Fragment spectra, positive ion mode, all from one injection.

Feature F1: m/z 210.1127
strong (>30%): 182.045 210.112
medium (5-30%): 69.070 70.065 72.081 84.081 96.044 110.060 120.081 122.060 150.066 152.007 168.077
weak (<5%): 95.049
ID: Ion formula probably C11H16NO3+. tR 1.4 min.
Assigned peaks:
m/z 69.070 C5H9+
m/z 70.065 C4H8N+
m/z 72.081 C4H10N+
m/z 84.081 C5H10N+
m/z 95.049 C6H7O+
m/z 96.044 C5H6NO+
m/z 110.060 C6H8NO+
m/z 120.081 C8H10N+
m/z 122.060 C7H8NO+
m/z 210.112 precursor

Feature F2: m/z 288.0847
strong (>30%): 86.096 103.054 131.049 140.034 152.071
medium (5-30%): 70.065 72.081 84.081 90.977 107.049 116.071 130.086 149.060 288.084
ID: Ion C15H14NO5+, likely [M+H]+ of C15H13NO5; structure open. tR 1.3 min.
Assigned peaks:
m/z 70.065 C4H8N+
m/z 103.054 C8H7+
m/z 107.049 C7H7O+
m/z 131.049 C9H7O+
m/z 140.034 C6H6NO3+
m/z 149.060 C9H9O2+
m/z 152.071 C8H10NO2+
m/z 288.084 precursor
Candidates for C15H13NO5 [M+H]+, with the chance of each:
17% O=C(OC(Cc1ccccc1)C(=O)O)c1cccnc1O (in silico)
83% none of these

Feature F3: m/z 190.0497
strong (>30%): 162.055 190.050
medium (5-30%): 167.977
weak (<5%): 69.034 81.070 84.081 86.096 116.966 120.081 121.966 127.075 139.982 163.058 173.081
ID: Tentatively Kynurenic acid, O=C(O)c1cc(=O)c2ccccc2[nH]1 (C10H7NO3, [M+H]+). Class: Quinolines and derivatives. tR 1.3 min.
Assigned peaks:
m/z 69.034 C4H5O+
m/z 162.055 C9H8NO2+
m/z 190.050 precursor
Candidates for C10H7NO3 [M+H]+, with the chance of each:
59% Kynurenic acid, O=C(O)c1cc(=O)c2ccccc2[nH]1
41% none of these

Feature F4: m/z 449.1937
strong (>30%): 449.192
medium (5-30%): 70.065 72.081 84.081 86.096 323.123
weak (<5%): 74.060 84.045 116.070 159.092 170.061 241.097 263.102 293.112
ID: Small ions: 159.092 C10H11N2+, 116.070 C5H10NO2+, 86.096 C5H12N+, 84.081 C5H10N+, 84.045 C4H6NO+, 74.060 C3H8NO+, 72.081 C4H10N+, 70.065 C4H8N+. tR 1.2 min.

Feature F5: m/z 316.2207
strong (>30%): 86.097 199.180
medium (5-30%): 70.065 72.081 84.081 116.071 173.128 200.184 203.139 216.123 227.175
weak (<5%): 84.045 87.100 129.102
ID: Small ions: 116.071 C5H10NO2+, 86.097 C5H12N+, 84.081 C5H10N+, 72.081 C4H10N+, 70.065 C4H8N+. tR 1.4 min.

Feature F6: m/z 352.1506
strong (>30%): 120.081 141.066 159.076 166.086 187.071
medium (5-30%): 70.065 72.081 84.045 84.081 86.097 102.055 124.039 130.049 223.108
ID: [M+H]+ of C16H21N3O6; a weak lead is Gly-Glu-Phe, NCC(=O)NC(CCC(=O)O)C(=O)NC(Cc1ccccc1)C(=O)O or something close to it. Class: Carboxylic acids and derivatives. tR 1.3 min.
Assigned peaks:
m/z 70.065 C4H8N+
m/z 72.081 C4H10N+
m/z 84.045 C4H6NO+
m/z 84.081 C5H10N+
m/z 86.097 C5H12N+
m/z 102.055 C4H8NO2+
m/z 120.081 C8H10N+
m/z 124.039 C6H6NO2+
m/z 130.049 C5H8NO3+
m/z 141.066 C6H9N2O2+
m/z 159.076 C6H11N2O3+
m/z 166.086 C9H12NO2+
m/z 187.071 C7H11N2O4+
m/z 223.108 C11H15N2O3+
Candidates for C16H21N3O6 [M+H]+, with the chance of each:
65% Gly-Glu-Phe, NCC(=O)NC(CCC(=O)O)C(=O)NC(Cc1ccccc1)C(=O)O
4% Glu-Gly-Phe, NC(CCC(=O)O)C(=O)NCC(=O)NC(Cc1ccccc1)C(=O)O
31% none of these

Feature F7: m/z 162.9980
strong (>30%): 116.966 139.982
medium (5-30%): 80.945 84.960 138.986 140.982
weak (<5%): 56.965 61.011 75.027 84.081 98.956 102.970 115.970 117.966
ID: Likely inorganic or metal-containing ion. tR 1.3 min.

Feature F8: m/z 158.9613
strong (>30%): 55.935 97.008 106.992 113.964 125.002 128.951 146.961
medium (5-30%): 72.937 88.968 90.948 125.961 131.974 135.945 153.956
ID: Likely inorganic or metal-containing ion. tR 1.3 min.

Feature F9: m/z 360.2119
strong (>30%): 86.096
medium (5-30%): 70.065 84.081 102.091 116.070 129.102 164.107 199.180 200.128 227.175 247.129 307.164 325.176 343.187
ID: [M+H]+ of C16H29N3O6; a weak lead is Leu-Ile-Asp, CCC(C)C(NC(=O)C(N)CC(C)C)C(=O)NC(CC(=O)O)C(=O)O or something close to it. tR 1.2 min.
Assigned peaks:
m/z 70.065 C4H8N+
m/z 84.081 C5H10N+
m/z 86.096 C5H12N+
m/z 102.091 C5H12NO+
m/z 116.070 C5H10NO2+
m/z 129.102 C6H13N2O+
m/z 164.107 C10H14NO+
m/z 199.180 C11H23N2O+
m/z 200.128 C10H18NO3+
m/z 227.175 C12H23N2O2+
m/z 247.129 C10H19N2O5+
m/z 307.164 C16H23N2O4+
m/z 325.176 C16H25N2O5+
m/z 343.187 C16H27N2O6+

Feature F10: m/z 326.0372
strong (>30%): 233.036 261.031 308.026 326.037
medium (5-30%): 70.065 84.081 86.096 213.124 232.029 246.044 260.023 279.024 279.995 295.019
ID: Likely Urothion, CSc1c(C(O)CO)sc2nc3nc(N)[nH]c(=O)c3nc12 (C11H11N5O3S2, [M+H]+). tR 1.3 min.
Assigned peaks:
m/z 70.065 C4H8N+
m/z 232.029 C9H6N5OS+
m/z 246.044 C10H8N5OS+
m/z 260.023 C10H6N5O2S+
m/z 261.031 C10H7N5O2S+•
m/z 279.024 C10H9N5OS2+•
m/z 279.995 C9H6N5O2S2+
m/z 295.019 C10H9N5O2S2+•
m/z 308.026 C11H10N5O2S2+
m/z 326.037 precursor
Candidates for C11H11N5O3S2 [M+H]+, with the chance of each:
77% Urothion, CSc1c(C(O)CO)sc2nc3nc(N)[nH]c(=O)c3nc12
23% none of these

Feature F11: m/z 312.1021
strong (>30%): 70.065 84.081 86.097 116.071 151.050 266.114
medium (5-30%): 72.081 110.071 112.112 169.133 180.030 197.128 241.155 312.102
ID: Ion formula probably C13H18N3O4S+. tR 1.2 min.
Assigned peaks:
m/z 70.065 C4H8N+
m/z 72.081 C4H10N+
m/z 84.081 C5H10N+
m/z 86.097 C5H12N+
m/z 110.071 C5H8N3+
m/z 112.112 C7H14N+
m/z 116.071 C5H10NO2+
m/z 151.050 C7H7N2O2+
m/z 180.030 C8H6NO4+
m/z 197.128 C10H17N2O2+
m/z 266.114 C12H16N3O4+
m/z 312.102 precursor

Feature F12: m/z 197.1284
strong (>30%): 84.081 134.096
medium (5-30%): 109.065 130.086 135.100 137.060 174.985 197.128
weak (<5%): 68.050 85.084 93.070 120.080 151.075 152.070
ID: Tentatively alpha-Amino-1H-pyrrole-1-hexanoic acid, NC(CCCCn1cccc1)C(=O)O (C10H16N2O2, [M+H]+). Class: Carboxylic acids and derivatives. tR 1.4 min.
Assigned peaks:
m/z 84.081 C5H10N+
m/z 93.070 C7H9+
m/z 109.065 C7H9O+
m/z 130.086 C6H12NO2+
m/z 134.096 C9H12N+
m/z 137.060 C8H9O2+
m/z 197.128 precursor
Candidates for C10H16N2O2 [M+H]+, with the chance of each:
61% alpha-Amino-1H-pyrrole-1-hexanoic acid, NC(CCCCn1cccc1)C(=O)O
6% Amyclenomycin, NC1C=CC(CCC(N)C(=O)O)C=C1
33% none of these

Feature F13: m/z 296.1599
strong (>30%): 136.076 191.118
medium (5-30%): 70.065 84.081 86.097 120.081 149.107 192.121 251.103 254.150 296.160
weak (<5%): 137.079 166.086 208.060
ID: Ion formula probably C14H22N3O4+. tR 1.4 min.
Assigned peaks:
m/z 70.065 C4H8N+
m/z 84.081 C5H10N+
m/z 86.097 C5H12N+
m/z 120.081 C8H10N+
m/z 136.076 C8H10NO+
m/z 149.107 C9H13N2+
m/z 166.086 C9H12NO2+
m/z 191.118 C11H15N2O+
m/z 251.103 C12H15N2O4+
m/z 254.150 C12H20N3O3+
m/z 296.160 precursor
Candidates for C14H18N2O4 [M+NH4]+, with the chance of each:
15% 2-(2-acetamidopropanoylamino)-3-phenylpropanoic acid, CC(=O)NC(C)C(=O)NC(Cc1ccccc1)C(=O)O
85% none of these

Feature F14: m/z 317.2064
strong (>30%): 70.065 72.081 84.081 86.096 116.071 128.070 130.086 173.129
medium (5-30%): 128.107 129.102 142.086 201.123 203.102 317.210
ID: Candidate ion formulas, none certain: C15H29N2O5+, score 0.83. Top candidate: [M+H]+ of C15H28N2O5. If C15H29N2O5+: fragments: 203.102 C8H15N2O4+, 201.123 C9H17N2O3+, 173.129 C8H17N2O2+, 142.086 C7H12NO2+, 130.086 C6H12NO2+, 129.102 C6H13N2O+, 128.107 C7H14NO+, 128.070 C6H10NO2+, 116.071 C5H10NO2+, 86.096 C5H12N+, 84.081 C5H10N+, 72.081 C4H10N+, 70.065 C4H8N+. tR 1.2 min.

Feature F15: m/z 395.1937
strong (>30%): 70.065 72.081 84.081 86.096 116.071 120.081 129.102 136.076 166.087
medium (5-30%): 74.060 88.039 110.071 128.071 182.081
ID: [M+H]+ of C18H26N4O6; a weak lead is Asn-Tyr-Val, CC(C)C(NC(=O)C(Cc1ccc(O)cc1)NC(=O)C(N)CC(N)=O)C(=O)O or something close to it. This scan alone may not settle the call. tR 1.3 min.
Assigned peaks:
m/z 70.065 C4H8N+
m/z 72.081 C4H10N+
m/z 74.060 C3H8NO+
m/z 84.081 C5H10N+
m/z 86.096 C5H12N+
m/z 88.039 C3H6NO2+
m/z 110.071 C5H8N3+
m/z 116.071 C5H10NO2+
m/z 120.081 C8H10N+
m/z 128.071 C6H10NO2+
m/z 129.102 C6H13N2O+
m/z 136.076 C8H10NO+
m/z 166.087 C9H12NO2+
m/z 182.081 C9H12NO3+
Candidates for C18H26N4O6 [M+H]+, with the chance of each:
54% Asn-Tyr-Val, CC(C)C(NC(=O)C(Cc1ccc(O)cc1)NC(=O)C(N)CC(N)=O)C(=O)O
3% Tyr-Asn-Val, CC(C)C(NC(=O)C(CC(N)=O)NC(=O)C(N)Cc1ccc(O)cc1)C(=O)O
43% none of these

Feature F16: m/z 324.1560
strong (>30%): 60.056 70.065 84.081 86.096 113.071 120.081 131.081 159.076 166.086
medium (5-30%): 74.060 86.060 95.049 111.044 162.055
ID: Likely Ala-Ser-Phe, CC(N)C(=O)NC(CO)C(=O)NC(Cc1ccccc1)C(=O)O or a close isomer (C15H21N3O5, [M+H]+). Class: Polypeptides. tR 1.2 min.
Assigned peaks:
m/z 70.065 C4H8N+
m/z 74.060 C3H8NO+
m/z 84.081 C5H10N+
m/z 86.060 C4H8NO+
m/z 86.096 C5H12N+
m/z 95.049 C6H7O+
m/z 111.044 C6H7O2+
m/z 113.071 C5H9N2O+
m/z 120.081 C8H10N+
m/z 131.081 C5H11N2O2+
m/z 159.076 C6H11N2O3+
m/z 162.055 C9H8NO2+
m/z 166.086 C9H12NO2+
Candidates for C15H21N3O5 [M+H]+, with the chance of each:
73% Ala-Ser-Phe, CC(N)C(=O)NC(CO)C(=O)NC(Cc1ccccc1)C(=O)O
27% none of these

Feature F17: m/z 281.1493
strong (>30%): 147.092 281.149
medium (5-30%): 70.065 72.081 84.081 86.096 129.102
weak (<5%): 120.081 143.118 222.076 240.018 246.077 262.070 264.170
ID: Ion C14H21N2O4+, likely [M+H]+ of C14H20N2O4; structure open. tR 1.3 min.
Assigned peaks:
m/z 70.065 C4H8N+
m/z 72.081 C4H10N+
m/z 84.081 C5H10N+
m/z 86.096 C5H12N+
m/z 120.081 C8H10N+
m/z 129.102 C6H13N2O+
m/z 143.118 C7H15N2O+
m/z 147.092 C9H11N2+
m/z 222.076 C11H12NO4+
m/z 281.149 precursor

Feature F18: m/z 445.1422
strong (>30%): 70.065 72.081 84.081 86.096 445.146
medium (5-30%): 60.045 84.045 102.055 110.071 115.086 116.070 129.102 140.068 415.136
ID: Small ions: 116.070 C5H10NO2+, 115.086 C5H11N2O+, 102.055 C4H8NO2+, 86.096 C5H12N+, 84.081 C5H10N+, 84.045 C4H6NO+, 72.081 C4H10N+, 70.065 C4H8N+, 60.045 C2H6NO+. Candidate ion formulas, none certain: C16H26N2NaO11+, score 0.23. tR 1.4 min.

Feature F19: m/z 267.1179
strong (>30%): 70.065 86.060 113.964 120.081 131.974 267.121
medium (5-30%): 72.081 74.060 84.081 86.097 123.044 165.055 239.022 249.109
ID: Small ions: 120.081 C8H10N+, 86.097 C5H12N+, 86.060 C4H8NO+, 84.081 C5H10N+, 74.060 C3H8NO+, 72.081 C4H10N+, 70.065 C4H8N+. tR 1.3 min.

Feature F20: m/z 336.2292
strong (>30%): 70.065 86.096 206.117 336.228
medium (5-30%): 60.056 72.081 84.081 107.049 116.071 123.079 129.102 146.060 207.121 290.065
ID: Ion C18H30N3O3+, likely [M+H]+ of C18H29N3O3; structure open. tR 1.4 min.
Assigned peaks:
m/z 70.065 C4H8N+
m/z 72.081 C4H10N+
m/z 84.081 C5H10N+
m/z 86.096 C5H12N+
m/z 107.049 C7H7O+
m/z 116.071 C5H10NO2+
m/z 123.079 C6H9N3+•
m/z 129.102 C6H13N2O+
m/z 146.060 C9H8NO+
m/z 206.117 C12H16NO2+
m/z 336.228 precursor
Candidates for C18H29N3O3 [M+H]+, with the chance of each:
15% CC(=O)NCCCCNCCCNC(=O)CCc1ccc(O)cc1 (in silico)
3% CC(=O)NCCCNCCCCNC(=O)CCc1ccc(O)cc1 (in silico)
82% none of these

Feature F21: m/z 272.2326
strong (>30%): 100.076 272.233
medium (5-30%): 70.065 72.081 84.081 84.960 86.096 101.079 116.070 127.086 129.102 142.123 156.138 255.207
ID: Ion C14H30N3O2+, likely [M+H]+ of C14H29N3O2; structure open. tR 1.3 min.
Assigned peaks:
m/z 70.065 C4H8N+
m/z 72.081 C4H10N+
m/z 84.081 C5H10N+
m/z 86.096 C5H12N+
m/z 100.076 C5H10NO+
m/z 116.070 C5H10NO2+
m/z 127.086 C6H11N2O+
m/z 129.102 C6H13N2O+
m/z 142.123 C8H16NO+
m/z 156.138 C9H18NO+
m/z 255.207 C14H27N2O2+
m/z 272.233 precursor

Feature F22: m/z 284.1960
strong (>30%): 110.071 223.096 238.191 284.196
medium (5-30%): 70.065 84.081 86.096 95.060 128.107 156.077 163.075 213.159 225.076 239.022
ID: Ion C14H26N3O3+, likely [M+H]+ of C14H25N3O3; structure open. tR 1.3 min.
Assigned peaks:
m/z 70.065 C4H8N+
m/z 84.081 C5H10N+
m/z 86.096 C5H12N+
m/z 95.060 C5H7N2+
m/z 110.071 C5H8N3+
m/z 128.107 C7H14NO+
m/z 156.077 C6H10N3O2+
m/z 213.159 C11H21N2O2+
m/z 238.191 C13H24N3O+
m/z 284.196 precursor

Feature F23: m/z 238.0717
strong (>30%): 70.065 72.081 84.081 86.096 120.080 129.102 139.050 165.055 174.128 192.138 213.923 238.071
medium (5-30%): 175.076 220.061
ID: Ion formula probably C11H12NO5+. tR 1.3 min.

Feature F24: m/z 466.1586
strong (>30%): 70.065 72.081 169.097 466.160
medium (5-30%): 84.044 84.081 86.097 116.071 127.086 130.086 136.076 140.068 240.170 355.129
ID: Small ions: 136.076 C8H10NO+, 116.071 C5H10NO2+, 86.097 C5H12N+, 84.081 C5H10N+, 84.044 C4H6NO+, 72.081 C4H10N+, 70.065 C4H8N+. tR 1.3 min.

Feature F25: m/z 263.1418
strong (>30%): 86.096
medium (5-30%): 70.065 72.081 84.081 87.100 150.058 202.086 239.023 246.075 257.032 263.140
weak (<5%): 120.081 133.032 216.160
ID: Likely Leu-met, CSCCC(NC(=O)C(N)CC(C)C)C(=O)O or a close isomer (C11H22N2O3S, [M+H]+). tR 1.2 min.
Assigned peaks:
m/z 70.065 C4H8N+
m/z 72.081 C4H10N+
m/z 84.081 C5H10N+
m/z 86.096 C5H12N+
m/z 150.058 C5H12NO2S+
m/z 263.140 precursor
Candidates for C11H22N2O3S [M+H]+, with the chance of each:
18% Leu-met, CSCCC(NC(=O)C(N)CC(C)C)C(=O)O
10% H-Ile-Met-OH, CCC(C)C(N)C(=O)NC(CCSC)C(=O)O
72% none of these

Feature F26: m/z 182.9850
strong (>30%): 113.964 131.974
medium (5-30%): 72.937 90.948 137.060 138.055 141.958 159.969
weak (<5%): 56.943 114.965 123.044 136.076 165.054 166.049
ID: Likely inorganic or metal-containing ion. tR 1.4 min.

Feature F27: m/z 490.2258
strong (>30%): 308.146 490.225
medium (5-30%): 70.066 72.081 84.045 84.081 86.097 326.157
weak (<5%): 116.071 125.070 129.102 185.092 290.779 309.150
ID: Ion formula probably C22H36NO11+. Class: Prenol lipids. This scan alone may not settle the call. tR 1.4 min.
Assigned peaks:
m/z 70.066 C4H8N+
m/z 72.081 C4H10N+
m/z 84.045 C4H6NO+
m/z 84.081 C5H10N+
m/z 86.097 C5H12N+
m/z 116.071 C5H10NO2+
m/z 490.225 precursor
Candidates, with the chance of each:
12% C=CC1C(OC2OC(CO)C(O)C(O)C2O)OC=C(C(=O)OC)C1CC(=O)OCC[N+](C)(C)C as [M]+ (in silico)
11% C=C(C)CCOC(=O)CC1C(C(=O)OC)=COC(OC2OC(CO)C(O)C(O)C2O)C1=CC as [M+NH4]+
77% none of these

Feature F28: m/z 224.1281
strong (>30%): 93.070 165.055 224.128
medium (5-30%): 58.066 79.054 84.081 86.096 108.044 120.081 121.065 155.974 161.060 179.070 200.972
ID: Ion formula probably C12H18NO3+. tR 1.3 min.
Assigned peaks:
m/z 58.066 C3H8N+
m/z 79.054 C6H7+
m/z 84.081 C5H10N+
m/z 86.096 C5H12N+
m/z 93.070 C7H9+
m/z 108.044 C6H6NO+
m/z 120.081 C8H10N+
m/z 121.065 C8H9O+
m/z 161.060 C10H9O2+
m/z 165.055 C9H9O3+
m/z 179.070 C10H11O3+
m/z 224.128 precursor

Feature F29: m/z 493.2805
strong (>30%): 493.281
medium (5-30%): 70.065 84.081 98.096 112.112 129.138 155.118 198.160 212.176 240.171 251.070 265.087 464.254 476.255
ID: [M+H]+ of C28H36N4O4; a weak lead is O=C1C2c3cc(ccc3OC2c2ccc(O)cc2)C2CC(O)=NCCCN1CCCCNCCCN2 or something close to it. This scan alone may not settle the call. tR 1.4 min.
Assigned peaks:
m/z 70.065 C4H8N+
m/z 84.081 C5H10N+
m/z 98.096 C6H12N+
m/z 112.112 C7H14N+
m/z 129.138 C7H17N2+
m/z 155.118 C8H15N2O+
m/z 198.160 C10H20N3O+
m/z 212.176 C11H22N3O+
m/z 240.171 C12H22N3O2+
m/z 251.070 C16H11O3+
m/z 265.087 C17H13O3+
m/z 464.254 C27H34N3O4+
m/z 476.255 C28H34N3O4+
m/z 493.281 precursor
Candidates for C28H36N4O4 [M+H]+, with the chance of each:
30% O=C1C2c3cc(ccc3OC2c2ccc(O)cc2)C2CC(O)=NCCCN1CCCCNCCCN2
7% O=C1CC2NCCCNCCCCN(CCCN1)C(=O)C=Cc1ccc(O)c(c1)Oc1ccc2cc1
4% O=C1CC2NCCCNCCCCN(CCCN1)C(=O)C1c3c(cccc32)OC1c1ccc(O)cc1
59% none of these

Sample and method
Organism or sample type: Mus musculus
Mass spectrometer: Q Exactive
Preparation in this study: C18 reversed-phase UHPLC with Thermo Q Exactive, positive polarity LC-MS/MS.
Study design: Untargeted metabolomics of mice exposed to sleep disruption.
Treatment: sleep disruption (group not specified)
Method: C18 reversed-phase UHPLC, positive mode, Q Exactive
Strain: C57BL/6N
Project: ONR MouseStudy
Repository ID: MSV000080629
